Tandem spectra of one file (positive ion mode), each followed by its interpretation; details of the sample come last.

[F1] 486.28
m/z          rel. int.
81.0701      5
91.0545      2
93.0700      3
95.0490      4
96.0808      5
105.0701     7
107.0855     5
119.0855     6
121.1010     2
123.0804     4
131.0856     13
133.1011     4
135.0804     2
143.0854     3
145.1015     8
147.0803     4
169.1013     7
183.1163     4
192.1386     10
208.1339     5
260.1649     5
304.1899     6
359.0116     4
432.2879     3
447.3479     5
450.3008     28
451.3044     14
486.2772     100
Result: Low-mass fragments fit 169.1013 C13H13+, 145.1015 C11H13+, 143.0854 C11H11+, 133.1011 C10H13+, 131.0856 C10H11+, 121.1010 C9H13+, 119.0855 C9H11+, 107.0855 C8H11+, 105.0701 C8H9+, 96.0808 C6H10N+, 93.0700 C7H9+, 91.0545 C7H7+, 81.0701 C6H9+. No formula scored well. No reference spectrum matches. It comes off at 579 s.

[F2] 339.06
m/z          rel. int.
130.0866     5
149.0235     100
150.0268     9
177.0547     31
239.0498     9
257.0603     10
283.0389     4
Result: No formula scored well. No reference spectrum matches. It comes off at 533 s.

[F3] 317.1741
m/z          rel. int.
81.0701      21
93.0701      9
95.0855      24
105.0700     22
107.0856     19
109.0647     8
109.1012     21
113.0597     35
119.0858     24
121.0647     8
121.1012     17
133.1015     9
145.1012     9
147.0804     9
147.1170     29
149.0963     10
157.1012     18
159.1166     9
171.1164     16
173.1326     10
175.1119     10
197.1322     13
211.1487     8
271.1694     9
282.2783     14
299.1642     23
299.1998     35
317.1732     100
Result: Low-mass fragments fit 173.1326 C13H17+, 171.1164 C13H15+, 159.1166 C12H15+, 157.1012 C12H13+, 147.1170 C11H15+, 145.1012 C11H13+, 133.1015 C10H13+, 121.1012 C9H13+, 119.0858 C9H11+, 109.1012 C8H13+, 107.0856 C8H11+, 105.0700 C8H9+, 95.0855 C7H11+, 93.0701 C7H9+, 81.0701 C6H9+. No formula scored well. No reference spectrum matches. It comes off at 572 s.

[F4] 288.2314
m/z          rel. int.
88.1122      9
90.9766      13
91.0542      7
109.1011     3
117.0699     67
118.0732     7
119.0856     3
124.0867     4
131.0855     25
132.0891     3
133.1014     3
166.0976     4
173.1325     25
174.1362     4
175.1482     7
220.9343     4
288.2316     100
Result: Low-mass fragments fit 173.1325 C13H17+, 131.0855 C10H11+, 117.0699 C9H9+, 91.0542 C7H7+, 88.1122 C5H14N+. No formula scored well. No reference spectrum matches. It comes off at 562 s.

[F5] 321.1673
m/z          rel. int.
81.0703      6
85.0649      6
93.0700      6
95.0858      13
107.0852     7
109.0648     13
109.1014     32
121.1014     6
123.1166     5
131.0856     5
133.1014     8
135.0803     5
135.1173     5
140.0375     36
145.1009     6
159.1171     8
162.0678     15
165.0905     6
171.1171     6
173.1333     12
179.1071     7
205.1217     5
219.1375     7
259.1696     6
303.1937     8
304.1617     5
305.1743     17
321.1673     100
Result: Low-mass fragments fit 171.1171 C13H15+, 159.1171 C12H15+, 145.1009 C11H13+, 135.1173 C10H15+, 133.1014 C10H13+, 131.0856 C10H11+, 123.1166 C9H15+, 121.1014 C9H13+, 109.1014 C8H13+, 107.0852 C8H11+, 95.0858 C7H11+, 93.0700 C7H9+, 81.0703 C6H9+. No formula scored well. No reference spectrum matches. It comes off at 556 s.

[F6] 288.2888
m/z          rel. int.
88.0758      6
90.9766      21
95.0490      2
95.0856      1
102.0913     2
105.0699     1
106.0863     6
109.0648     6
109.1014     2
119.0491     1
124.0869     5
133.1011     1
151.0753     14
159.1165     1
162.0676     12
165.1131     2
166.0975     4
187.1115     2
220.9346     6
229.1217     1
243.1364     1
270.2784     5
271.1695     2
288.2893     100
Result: Low-mass fragments fit 106.0863 C4H12NO2+, 88.0758 C4H10NO+. No formula scored well. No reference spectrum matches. It comes off at 555 s.

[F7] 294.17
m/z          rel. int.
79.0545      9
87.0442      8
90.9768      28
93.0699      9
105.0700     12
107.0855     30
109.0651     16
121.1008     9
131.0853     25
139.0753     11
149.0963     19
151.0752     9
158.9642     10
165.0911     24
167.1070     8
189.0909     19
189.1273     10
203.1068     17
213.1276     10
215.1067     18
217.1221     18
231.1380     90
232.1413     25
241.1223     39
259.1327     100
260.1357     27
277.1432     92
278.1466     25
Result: Low-mass fragments fit 131.0853 C10H11+, 121.1008 C9H13+, 107.0855 C8H11+, 105.0700 C8H9+, 93.0699 C7H9+, 87.0442 C4H7O2+, 79.0545 C6H7+. No formula scored well. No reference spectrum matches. It comes off at 545 s.

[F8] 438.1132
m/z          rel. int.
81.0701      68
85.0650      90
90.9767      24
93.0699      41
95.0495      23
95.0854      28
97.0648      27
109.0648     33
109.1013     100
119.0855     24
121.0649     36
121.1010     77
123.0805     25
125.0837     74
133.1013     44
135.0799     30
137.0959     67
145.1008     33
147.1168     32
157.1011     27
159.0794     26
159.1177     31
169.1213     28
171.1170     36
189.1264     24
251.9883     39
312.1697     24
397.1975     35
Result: Low-mass fragments fit 171.1170 C13H15+, 159.1177 C12H15+, 157.1011 C12H13+, 147.1168 C11H15+, 145.1008 C11H13+, 133.1013 C10H13+, 121.1010 C9H13+, 119.0855 C9H11+, 109.1013 C8H13+, 95.0854 C7H11+, 93.0699 C7H9+, 81.0701 C6H9+. No formula scored well. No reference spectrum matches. It comes off at 584 s.

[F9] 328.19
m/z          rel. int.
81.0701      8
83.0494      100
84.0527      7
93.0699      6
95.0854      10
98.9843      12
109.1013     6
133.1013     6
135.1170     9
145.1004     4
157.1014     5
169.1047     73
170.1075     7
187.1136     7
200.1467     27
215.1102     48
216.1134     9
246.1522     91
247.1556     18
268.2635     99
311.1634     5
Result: Low-mass fragments fit 157.1014 C12H13+, 135.1170 C10H15+, 133.1013 C10H13+, 109.1013 C8H13+, 95.0854 C7H11+, 93.0699 C7H9+, 81.0701 C6H9+. No formula scored well. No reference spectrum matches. It comes off at 591 s.

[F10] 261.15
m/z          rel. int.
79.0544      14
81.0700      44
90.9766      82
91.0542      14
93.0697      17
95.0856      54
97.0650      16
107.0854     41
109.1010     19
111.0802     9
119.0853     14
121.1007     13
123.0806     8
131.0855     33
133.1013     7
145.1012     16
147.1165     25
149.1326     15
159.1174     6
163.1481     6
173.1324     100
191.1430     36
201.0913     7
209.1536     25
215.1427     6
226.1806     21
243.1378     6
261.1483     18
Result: Low-mass fragments fit 173.1324 C13H17+, 163.1481 C12H19+, 159.1174 C12H15+, 149.1326 C11H17+, 147.1165 C11H15+, 145.1012 C11H13+, 133.1013 C10H13+, 131.0855 C10H11+, 121.1007 C9H13+, 119.0853 C9H11+, 109.1010 C8H13+, 107.0854 C8H11+, 95.0856 C7H11+, 93.0697 C7H9+, 91.0542 C7H7+, 81.0700 C6H9+, 79.0544 C6H7+. No formula scored well. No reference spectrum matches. It comes off at 557 s.

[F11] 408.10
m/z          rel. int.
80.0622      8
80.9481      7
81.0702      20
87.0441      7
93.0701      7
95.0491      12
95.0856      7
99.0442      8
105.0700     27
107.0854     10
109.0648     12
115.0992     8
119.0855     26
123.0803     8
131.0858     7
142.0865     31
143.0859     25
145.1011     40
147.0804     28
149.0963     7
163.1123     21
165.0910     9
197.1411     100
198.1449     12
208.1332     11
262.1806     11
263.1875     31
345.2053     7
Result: Low-mass fragments fit 163.1123 C11H15O+, 145.1011 C11H13+, 143.0859 C11H11+, 131.0858 C10H11+, 119.0855 C9H11+, 107.0854 C8H11+, 105.0700 C8H9+, 95.0856 C7H11+, 93.0701 C7H9+, 87.0441 C4H7O2+, 81.0702 C6H9+. No formula scored well. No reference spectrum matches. It comes off at 544 s.

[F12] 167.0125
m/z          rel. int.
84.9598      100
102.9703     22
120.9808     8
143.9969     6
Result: Likely inorganic or metal-containing ion. It comes off at 575 s.

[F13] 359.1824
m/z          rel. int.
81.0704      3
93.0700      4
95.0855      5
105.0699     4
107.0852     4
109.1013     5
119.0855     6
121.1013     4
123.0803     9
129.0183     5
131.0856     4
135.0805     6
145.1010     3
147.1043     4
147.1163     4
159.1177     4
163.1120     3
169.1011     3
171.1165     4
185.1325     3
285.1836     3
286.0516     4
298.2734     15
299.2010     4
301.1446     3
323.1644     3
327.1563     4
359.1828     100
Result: Low-mass fragments fit 171.1165 C13H15+, 169.1011 C13H13+, 159.1177 C12H15+, 147.1163 C11H15+, 145.1010 C11H13+, 131.0856 C10H11+, 121.1013 C9H13+, 119.0855 C9H11+, 109.1013 C8H13+, 107.0852 C8H11+, 105.0699 C8H9+, 95.0855 C7H11+, 93.0700 C7H9+, 81.0704 C6H9+. No formula scored well. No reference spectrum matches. It comes off at 559 s.

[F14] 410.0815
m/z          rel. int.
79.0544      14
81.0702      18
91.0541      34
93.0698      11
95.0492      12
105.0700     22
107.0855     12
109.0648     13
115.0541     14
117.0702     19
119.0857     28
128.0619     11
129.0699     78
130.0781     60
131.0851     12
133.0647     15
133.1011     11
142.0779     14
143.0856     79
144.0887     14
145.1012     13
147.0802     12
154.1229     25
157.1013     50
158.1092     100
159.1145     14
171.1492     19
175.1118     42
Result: Low-mass fragments fit 157.1013 C12H13+, 145.1012 C11H13+, 143.0856 C11H11+, 133.1011 C10H13+, 131.0851 C10H11+, 129.0699 C10H9+, 119.0857 C9H11+, 117.0702 C9H9+, 115.0541 C9H7+, 107.0855 C8H11+, 105.0700 C8H9+, 93.0698 C7H9+, 91.0541 C7H7+, 81.0702 C6H9+, 79.0544 C6H7+. Commonly read as 91.0541 (benzyl or tropylium), though other structures fit. No formula scored well. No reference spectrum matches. It comes off at 584 s.

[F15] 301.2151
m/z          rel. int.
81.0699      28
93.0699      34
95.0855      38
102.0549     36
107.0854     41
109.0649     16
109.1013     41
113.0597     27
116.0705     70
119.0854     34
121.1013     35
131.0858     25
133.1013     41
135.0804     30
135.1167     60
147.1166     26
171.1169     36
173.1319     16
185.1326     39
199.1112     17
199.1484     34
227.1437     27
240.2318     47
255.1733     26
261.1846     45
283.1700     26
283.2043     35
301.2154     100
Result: Low-mass fragments fit 171.1169 C13H15+, 147.1166 C11H15+, 135.1167 C10H15+, 133.1013 C10H13+, 131.0858 C10H11+, 121.1013 C9H13+, 119.0854 C9H11+, 109.1013 C8H13+, 107.0854 C8H11+, 95.0855 C7H11+, 93.0699 C7H9+, 81.0699 C6H9+. No formula scored well. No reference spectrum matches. It comes off at 566 s.

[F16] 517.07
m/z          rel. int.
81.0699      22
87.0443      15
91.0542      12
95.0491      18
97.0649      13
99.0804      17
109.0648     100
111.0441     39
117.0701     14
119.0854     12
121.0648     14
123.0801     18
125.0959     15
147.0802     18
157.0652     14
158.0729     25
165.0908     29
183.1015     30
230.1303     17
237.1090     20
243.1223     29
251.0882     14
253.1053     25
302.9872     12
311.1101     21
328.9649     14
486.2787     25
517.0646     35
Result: Low-mass fragments fit 119.0854 C9H11+, 117.0701 C9H9+, 91.0542 C7H7+, 87.0443 C4H7O2+, 81.0699 C6H9+. No formula scored well. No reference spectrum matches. It comes off at 554 s.

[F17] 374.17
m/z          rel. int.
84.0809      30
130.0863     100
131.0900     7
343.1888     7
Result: Low-mass fragments fit 84.0809 C5H10N+. Commonly read as 84.0809 (lysine or pipecolate immonium), though other structures fit. No formula scored well. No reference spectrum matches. It comes off at 551 s.

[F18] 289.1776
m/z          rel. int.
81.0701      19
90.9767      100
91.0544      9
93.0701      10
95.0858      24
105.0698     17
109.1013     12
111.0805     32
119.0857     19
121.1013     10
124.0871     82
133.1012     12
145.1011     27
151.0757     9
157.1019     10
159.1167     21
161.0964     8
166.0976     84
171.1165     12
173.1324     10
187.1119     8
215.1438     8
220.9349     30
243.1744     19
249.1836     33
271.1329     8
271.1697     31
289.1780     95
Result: Low-mass fragments fit 171.1165 C13H15+, 133.1012 C10H13+, 121.1013 C9H13+, 119.0857 C9H11+, 109.1013 C8H13+, 105.0698 C8H9+, 95.0858 C7H11+, 93.0701 C7H9+, 91.0544 C7H7+, 81.0701 C6H9+. No formula scored well. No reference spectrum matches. It comes off at 589 s.

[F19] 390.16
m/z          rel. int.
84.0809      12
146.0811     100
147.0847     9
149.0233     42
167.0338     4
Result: Low-mass fragments fit 146.0811 C6H12NO3+, 84.0809 C5H10N+. No formula scored well. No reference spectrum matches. It comes off at 556 s.

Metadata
Source given for the study: environmental samples
Acquired on: Q Exactive
Preparation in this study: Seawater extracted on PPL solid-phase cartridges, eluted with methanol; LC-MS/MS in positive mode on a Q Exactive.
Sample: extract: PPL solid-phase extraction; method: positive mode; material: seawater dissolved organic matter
Data set: Marine DOM Hawaii K-Bay Survey
